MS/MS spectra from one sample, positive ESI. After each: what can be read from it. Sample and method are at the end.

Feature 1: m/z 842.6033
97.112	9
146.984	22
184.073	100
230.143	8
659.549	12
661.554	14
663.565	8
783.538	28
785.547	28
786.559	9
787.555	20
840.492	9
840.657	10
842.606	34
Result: Tentatively the lipid PC 42:7 (C50H86NO8P, [M+H-H2O]+). Confidence 0.58. Retention time: 696 s.
Assigned peaks: 842.606 precursor | 787.555 C47H80O7P+ (C3H5N lost) | 785.547 C47H78O7P+ (C3H7N lost) | 783.538 C47H76O7P+ (C3H9N lost) | 146.984 C4H4O4P+

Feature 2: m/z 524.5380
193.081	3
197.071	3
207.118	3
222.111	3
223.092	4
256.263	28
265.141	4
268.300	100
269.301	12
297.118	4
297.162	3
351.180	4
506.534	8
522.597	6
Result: Ion formula C34H70NO2+; adduct and structure open. A better scan would help confirm this. Confidence 0.97. Retention time: 699 s.
Assigned peaks: 268.300 C18H38N+ | 256.263 C16H34NO+

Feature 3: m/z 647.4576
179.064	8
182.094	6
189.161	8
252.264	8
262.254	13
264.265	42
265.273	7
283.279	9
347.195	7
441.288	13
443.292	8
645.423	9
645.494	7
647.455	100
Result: Ion formula C42H64O3P+; adduct and structure open. A better scan would help confirm this. Retention time: 701 s.

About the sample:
Organism: Homo sapiens
Mass spectrometer: maXis
Study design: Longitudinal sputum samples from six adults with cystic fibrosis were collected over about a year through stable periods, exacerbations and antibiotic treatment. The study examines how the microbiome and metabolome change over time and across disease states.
Extract: ethyl acetate and methanol
Material: sputum
Method: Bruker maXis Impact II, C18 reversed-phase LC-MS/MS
Clinical group: cystic fibrosis
Project: Longitudinal CF Sputum Samples
